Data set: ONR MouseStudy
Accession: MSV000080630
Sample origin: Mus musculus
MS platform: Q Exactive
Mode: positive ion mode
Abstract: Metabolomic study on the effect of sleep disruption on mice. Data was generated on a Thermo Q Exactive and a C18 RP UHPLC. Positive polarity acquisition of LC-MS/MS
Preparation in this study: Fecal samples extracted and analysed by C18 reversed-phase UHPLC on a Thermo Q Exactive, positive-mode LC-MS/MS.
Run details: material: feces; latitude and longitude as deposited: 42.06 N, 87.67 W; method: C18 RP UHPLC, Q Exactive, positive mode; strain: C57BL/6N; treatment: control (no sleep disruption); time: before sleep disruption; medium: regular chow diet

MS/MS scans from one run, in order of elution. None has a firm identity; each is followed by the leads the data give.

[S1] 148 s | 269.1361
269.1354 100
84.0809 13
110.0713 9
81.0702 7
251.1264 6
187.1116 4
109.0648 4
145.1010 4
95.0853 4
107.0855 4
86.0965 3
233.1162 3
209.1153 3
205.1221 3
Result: Losses from the precursor: H2O to 251.1264, 2 H2O to 233.1162, C2H4O2 to 209.1153. Low-mass fragments fit 145.1010 C11H13+, 107.0855 C8H11+, 95.0853 C7H11+, 86.0965 C5H12N+, 84.0809 C5H10N+, 81.0702 C6H9+.

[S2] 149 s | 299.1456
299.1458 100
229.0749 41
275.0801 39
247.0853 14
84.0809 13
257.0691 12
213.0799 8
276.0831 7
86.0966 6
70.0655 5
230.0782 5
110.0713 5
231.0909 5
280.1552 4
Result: Low-mass fragments fit 86.0966 C5H12N+, 84.0809 C5H10N+, 70.0655 C4H8N+.

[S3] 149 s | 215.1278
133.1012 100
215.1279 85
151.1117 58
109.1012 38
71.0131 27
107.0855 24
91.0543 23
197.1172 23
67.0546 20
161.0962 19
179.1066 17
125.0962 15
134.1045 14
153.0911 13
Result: A weak lead: FA 11:2;O2, C11H18O4, [M+H]+.
Annotated peaks: m/z 67.0546 C5H7+; m/z 71.0131 C3H3O2+; m/z 91.0543 C7H7+; m/z 107.0855 C8H11+; m/z 109.1012 C8H13+; m/z 125.0962 C8H13O+; m/z 151.1117 C10H15O+; m/z 153.0911 C9H13O2+; m/z 161.0962 C11H13O+; m/z 179.1066 C11H15O2+; m/z 197.1172 C11H17O3+; m/z 215.1279 C11H19O4+ precursor

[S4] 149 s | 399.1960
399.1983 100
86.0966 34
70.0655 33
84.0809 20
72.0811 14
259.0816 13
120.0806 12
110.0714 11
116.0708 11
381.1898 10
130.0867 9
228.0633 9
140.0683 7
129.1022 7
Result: Low-mass fragments fit 130.0867 C6H12NO2+, 120.0806 C8H10N+, 116.0708 C5H10NO2+, 86.0966 C5H12N+, 84.0809 C5H10N+, 72.0811 C4H10N+, 70.0655 C4H8N+.

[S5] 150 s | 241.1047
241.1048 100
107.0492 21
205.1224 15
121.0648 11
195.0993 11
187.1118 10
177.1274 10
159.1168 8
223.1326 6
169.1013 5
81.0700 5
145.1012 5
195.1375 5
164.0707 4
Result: Losses from the precursor: CH2O2 to 195.0993. Low-mass fragments fit 169.1013 C13H13+, 81.0700 C6H9+.

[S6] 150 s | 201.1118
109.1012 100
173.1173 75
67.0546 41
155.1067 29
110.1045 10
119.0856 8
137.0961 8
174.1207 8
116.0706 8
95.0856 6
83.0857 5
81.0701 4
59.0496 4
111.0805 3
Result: [M+H]+ of C10H16O4; best candidate, uncertain: Camphoric acid, CC1(C(=O)O)CCC(C(=O)O)C1(C)C.
Candidates for C10H16O4 [M+H]+, with the chance of each: Camphoric acid, CC1(C(=O)O)CCC(C(=O)O)C1(C)C: 0.62; not listed: 0.38
Annotated peaks: m/z 67.0546 C5H7+; m/z 83.0857 C6H11+; m/z 95.0856 C7H11+; m/z 109.1012 C8H13+; m/z 119.0856 C9H11+; m/z 137.0961 C9H13O+; m/z 155.1067 C9H15O2+; m/z 173.1173 C9H17O3+

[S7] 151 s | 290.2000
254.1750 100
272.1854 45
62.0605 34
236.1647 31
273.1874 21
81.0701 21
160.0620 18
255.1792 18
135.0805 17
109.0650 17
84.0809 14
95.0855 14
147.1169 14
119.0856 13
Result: Low-mass fragments fit 95.0855 C7H11+, 84.0809 C5H10N+, 81.0701 C6H9+, 62.0605 C2H8NO+.

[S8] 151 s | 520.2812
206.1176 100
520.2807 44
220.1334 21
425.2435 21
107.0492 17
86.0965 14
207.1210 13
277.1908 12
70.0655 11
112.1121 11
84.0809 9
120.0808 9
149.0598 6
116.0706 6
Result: Low-mass fragments fit 120.0808 C8H10N+, 116.0706 C5H10NO2+, 112.1121 C7H14N+, 86.0965 C5H12N+, 84.0809 C5H10N+, 70.0655 C4H8N+.

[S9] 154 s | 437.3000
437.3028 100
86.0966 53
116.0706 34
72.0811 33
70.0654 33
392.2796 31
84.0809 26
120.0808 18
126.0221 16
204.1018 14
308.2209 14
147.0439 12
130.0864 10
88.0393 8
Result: Candidate ion formulas, none certain: C24H41N2O5+ 0.41. Losses from the precursor: CH3NO to 392.2796. Low-mass fragments fit 120.0808 C8H10N+, 116.0706 C5H10NO2+, 88.0393 C3H6NO2+, 86.0966 C5H12N+, 84.0809 C5H10N+, 72.0811 C4H10N+, 70.0654 C4H8N+.

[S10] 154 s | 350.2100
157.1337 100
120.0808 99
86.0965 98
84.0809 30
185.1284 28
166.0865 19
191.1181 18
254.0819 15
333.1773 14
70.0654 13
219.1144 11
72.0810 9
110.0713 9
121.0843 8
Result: Ion C18H28N3O4+, likely [M+H]+ of C18H27N3O4; structure open. A better scan would help confirm this.
Candidates for C18H27N3O4 [M+H]+, with the chance of each: Ala-Ile-Phe, CCC(C)C(NC(=O)C(C)N)C(=O)NC(Cc1ccccc1)C(=O)O: 0.06; Leu-Ala-Phe, CC(C)CC(N)C(=O)NC(C)C(=O)NC(Cc1ccccc1)C(=O)O: 0.04; not listed: 0.90
Annotated peaks: m/z 70.0654 C4H8N+; m/z 72.0810 C4H10N+; m/z 84.0809 C5H10N+; m/z 86.0965 C5H12N+; m/z 110.0713 C5H8N3+; m/z 120.0808 C8H10N+; m/z 157.1337 C8H17N2O+; m/z 166.0865 C9H12NO2+; m/z 185.1284 C9H17N2O2+; m/z 191.1181 C11H15N2O+

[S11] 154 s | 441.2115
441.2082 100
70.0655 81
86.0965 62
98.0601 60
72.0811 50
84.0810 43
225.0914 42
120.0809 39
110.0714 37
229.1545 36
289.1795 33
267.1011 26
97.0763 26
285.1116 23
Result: Low-mass fragments fit 120.0809 C8H10N+, 97.0763 C5H9N2+, 86.0965 C5H12N+, 84.0810 C5H10N+, 72.0811 C4H10N+, 70.0655 C4H8N+.

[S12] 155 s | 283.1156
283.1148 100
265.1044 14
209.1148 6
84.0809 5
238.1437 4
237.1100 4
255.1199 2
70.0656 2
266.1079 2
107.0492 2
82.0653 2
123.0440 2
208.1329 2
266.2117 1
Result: Candidate ion formulas, none certain: C13H16N4NaO2+ 0.09. Losses from the precursor: H2O to 265.1044, CO to 255.1199, CH2O2 to 237.1100, C2H2O3 to 209.1148. Low-mass fragments fit 84.0809 C5H10N+, 82.0653 C5H8N+, 70.0656 C4H8N+.

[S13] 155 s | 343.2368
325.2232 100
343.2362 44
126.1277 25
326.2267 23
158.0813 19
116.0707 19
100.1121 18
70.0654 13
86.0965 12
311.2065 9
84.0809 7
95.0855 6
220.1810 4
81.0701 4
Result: Low-mass fragments fit 126.1277 C8H16N+, 116.0707 C5H10NO2+, 100.1121 C6H14N+, 95.0855 C7H11+, 86.0965 C5H12N+, 84.0809 C5H10N+, 70.0654 C4H8N+.

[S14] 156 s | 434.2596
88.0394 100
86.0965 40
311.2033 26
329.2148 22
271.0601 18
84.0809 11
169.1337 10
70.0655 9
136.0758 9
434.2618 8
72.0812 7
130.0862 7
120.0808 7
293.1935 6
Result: Low-mass fragments fit 120.0808 C8H10N+, 88.0394 C3H6NO2+, 86.0965 C5H12N+, 84.0809 C5H10N+, 72.0812 C4H10N+, 70.0655 C4H8N+.

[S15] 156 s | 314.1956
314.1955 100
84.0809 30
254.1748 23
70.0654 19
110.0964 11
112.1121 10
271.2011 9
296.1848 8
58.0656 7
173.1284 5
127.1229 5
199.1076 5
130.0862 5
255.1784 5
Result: Ion formula probably C16H28NO5+. The call may need more than this one scan.
Annotated peaks: m/z 254.1748 C14H24NO3+; m/z 296.1848 C16H26NO4+; m/z 314.1955 C16H28NO5+ precursor

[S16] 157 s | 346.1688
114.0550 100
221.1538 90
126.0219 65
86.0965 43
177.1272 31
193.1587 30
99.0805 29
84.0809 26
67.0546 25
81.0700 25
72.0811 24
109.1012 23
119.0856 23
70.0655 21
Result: Composition C16H28NO5S+; not identified further. A better scan would help confirm this.
Annotated peaks: m/z 67.0546 C5H7+; m/z 70.0655 C4H8N+; m/z 72.0811 C4H10N+; m/z 81.0700 C6H9+; m/z 84.0809 C5H10N+; m/z 86.0965 C5H12N+; m/z 99.0805 C6H11O+; m/z 109.1012 C8H13+; m/z 114.0550 C5H8NO2+; m/z 119.0856 C9H11+; m/z 126.0219 C2H8NO3S+; m/z 177.1272 C12H17O+; m/z 193.1587 C13H21O+; m/z 221.1538 C14H21O2+

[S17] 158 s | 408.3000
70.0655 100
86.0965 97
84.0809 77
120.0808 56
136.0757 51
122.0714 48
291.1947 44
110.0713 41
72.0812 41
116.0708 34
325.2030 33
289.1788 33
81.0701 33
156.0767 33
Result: Low-mass fragments fit 120.0808 C8H10N+, 116.0708 C5H10NO2+, 86.0965 C5H12N+, 84.0809 C5H10N+, 81.0701 C6H9+, 72.0812 C4H10N+, 70.0655 C4H8N+.

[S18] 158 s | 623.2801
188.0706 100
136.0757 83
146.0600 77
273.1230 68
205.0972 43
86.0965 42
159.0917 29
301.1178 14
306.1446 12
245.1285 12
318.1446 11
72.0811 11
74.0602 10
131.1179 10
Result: Ion formula probably C31H39N6O8+.
Annotated peaks: m/z 72.0811 C4H10N+; m/z 74.0602 C3H8NO+; m/z 86.0965 C5H12N+; m/z 131.1179 C6H15N2O+; m/z 136.0757 C8H10NO+; m/z 146.0600 C9H8NO+; m/z 159.0917 C10H11N2+; m/z 188.0706 C11H10NO2+; m/z 205.0972 C11H13N2O2+; m/z 245.1285 C14H17N2O2+; m/z 273.1230 C15H17N2O3+; m/z 306.1446 C15H20N3O4+; m/z 318.1446 C16H20N3O4+

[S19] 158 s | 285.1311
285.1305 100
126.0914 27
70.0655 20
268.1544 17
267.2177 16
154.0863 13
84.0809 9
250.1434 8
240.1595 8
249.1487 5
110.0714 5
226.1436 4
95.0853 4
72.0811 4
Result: Low-mass fragments fit 95.0853 C7H11+, 84.0809 C5H10N+, 72.0811 C4H10N+, 70.0655 C4H8N+.

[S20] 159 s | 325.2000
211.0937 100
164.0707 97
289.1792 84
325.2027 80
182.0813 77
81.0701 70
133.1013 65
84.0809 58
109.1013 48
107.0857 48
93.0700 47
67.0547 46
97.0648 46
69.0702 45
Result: Losses from the precursor: 2 H2O to 289.1792. Low-mass fragments fit 109.1013 C8H13+, 107.0857 C8H11+, 93.0700 C7H9+, 84.0809 C5H10N+, 81.0701 C6H9+, 69.0702 C5H9+, 67.0547 C5H7+.

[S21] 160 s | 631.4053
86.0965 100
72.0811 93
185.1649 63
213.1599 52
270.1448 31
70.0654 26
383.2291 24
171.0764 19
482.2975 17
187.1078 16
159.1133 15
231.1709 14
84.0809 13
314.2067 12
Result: [M+H]+ of C29H54N6O9; a weak lead is CC(C)CC(N)C(=O)NC(C(=O)NC(C(=O)NC(C(=O)NC(CO)C(=O)NC(CC(C)C)C(=O)O)C(C)C)C(C)O)C(C)C or something close to it.
Annotated peaks: m/z 70.0654 C4H8N+; m/z 72.0811 C4H10N+; m/z 84.0809 C5H10N+; m/z 86.0965 C5H12N+; m/z 159.1133 C7H15N2O2+; m/z 171.0764 C7H11N2O3+; m/z 185.1649 C10H21N2O+; m/z 187.1078 C8H15N2O3+; m/z 213.1599 C11H21N2O2+; m/z 231.1709 C11H23N2O3+; m/z 270.1448 C12H20N3O4+; m/z 314.2067 C15H28N3O4+; m/z 482.2975 C23H40N5O6+

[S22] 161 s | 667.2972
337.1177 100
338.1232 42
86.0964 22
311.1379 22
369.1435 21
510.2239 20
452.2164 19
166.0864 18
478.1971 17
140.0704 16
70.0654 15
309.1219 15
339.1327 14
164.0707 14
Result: Ion formula probably C34H43N4O10+.
Annotated peaks: m/z 70.0654 C4H8N+; m/z 86.0964 C5H12N+; m/z 140.0704 C7H10NO2+; m/z 164.0707 C9H10NO2+; m/z 166.0864 C9H12NO2+; m/z 309.1219 C18H17N2O3+; m/z 311.1379 C18H19N2O3+; m/z 337.1177 C19H17N2O4+; m/z 339.1327 C19H19N2O4+; m/z 369.1435 C20H21N2O5+; m/z 452.2164 C25H30N3O5+; m/z 478.1971 C26H28N3O6+

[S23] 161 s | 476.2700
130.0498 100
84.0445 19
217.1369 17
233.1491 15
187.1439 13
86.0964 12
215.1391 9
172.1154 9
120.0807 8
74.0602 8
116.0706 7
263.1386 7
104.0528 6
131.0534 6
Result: Low-mass fragments fit 130.0498 C5H8NO3+, 120.0807 C8H10N+, 116.0706 C5H10NO2+, 86.0964 C5H12N+, 84.0445 C4H6NO+, 74.0602 C3H8NO+.

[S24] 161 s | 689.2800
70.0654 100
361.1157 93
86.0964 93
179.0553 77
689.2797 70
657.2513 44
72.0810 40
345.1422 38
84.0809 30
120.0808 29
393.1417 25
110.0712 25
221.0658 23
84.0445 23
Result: Ion formula probably C34H42N4NaO10+.
Annotated peaks: m/z 70.0654 C4H8N+; m/z 72.0810 C4H10N+; m/z 84.0445 C4H6NO+; m/z 84.0809 C5H10N+; m/z 86.0964 C5H12N+; m/z 110.0712 C5H8N3+; m/z 120.0808 C8H10N+; m/z 657.2513 C33H38N4NaO9+; m/z 689.2797 C34H42N4NaO10+ precursor

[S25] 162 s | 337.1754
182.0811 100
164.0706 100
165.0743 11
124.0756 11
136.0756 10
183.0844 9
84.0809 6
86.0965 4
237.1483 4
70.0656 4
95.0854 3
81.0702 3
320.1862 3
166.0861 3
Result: Ion formula probably C17H25N2O5+. Another ion of the same compound would help confirm this.
Annotated peaks: m/z 84.0809 C5H10N+; m/z 86.0965 C5H12N+; m/z 124.0756 C7H10NO+; m/z 136.0756 C8H10NO+; m/z 164.0706 C9H10NO2+; m/z 182.0811 C9H12NO3+

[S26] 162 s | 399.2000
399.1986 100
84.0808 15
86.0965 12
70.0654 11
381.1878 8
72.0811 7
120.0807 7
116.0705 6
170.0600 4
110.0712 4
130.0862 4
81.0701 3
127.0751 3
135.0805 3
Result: Candidate ion formulas, none certain: C19H28N4NaO4+ 0.09. Low-mass fragments fit 120.0807 C8H10N+, 116.0705 C5H10NO2+, 86.0965 C5H12N+, 84.0808 C5H10N+, 81.0701 C6H9+, 72.0811 C4H10N+, 70.0654 C4H8N+.

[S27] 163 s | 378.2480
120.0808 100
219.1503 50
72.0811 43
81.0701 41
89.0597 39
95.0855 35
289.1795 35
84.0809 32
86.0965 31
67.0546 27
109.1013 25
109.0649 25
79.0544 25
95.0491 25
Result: Ion formula probably C18H36NO7+.
Annotated peaks: m/z 67.0546 C5H7+; m/z 79.0544 C6H7+; m/z 81.0701 C6H9+; m/z 89.0597 C4H9O2+; m/z 95.0491 C6H7O+; m/z 95.0855 C7H11+; m/z 109.0649 C7H9O+; m/z 109.1013 C8H13+; m/z 289.1795 C18H25O3+

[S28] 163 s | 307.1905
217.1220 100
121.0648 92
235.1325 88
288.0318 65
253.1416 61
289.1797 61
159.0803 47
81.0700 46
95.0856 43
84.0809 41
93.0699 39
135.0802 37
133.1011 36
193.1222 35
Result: Losses from the precursor: H2O to 289.1797. Low-mass fragments fit 95.0856 C7H11+, 93.0699 C7H9+, 84.0809 C5H10N+, 81.0700 C6H9+.

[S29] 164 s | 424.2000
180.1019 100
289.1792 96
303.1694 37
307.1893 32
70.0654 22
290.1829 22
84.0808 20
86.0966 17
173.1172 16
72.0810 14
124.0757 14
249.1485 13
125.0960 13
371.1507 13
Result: Low-mass fragments fit 86.0966 C5H12N+, 84.0808 C5H10N+, 72.0810 C4H10N+, 70.0654 C4H8N+.
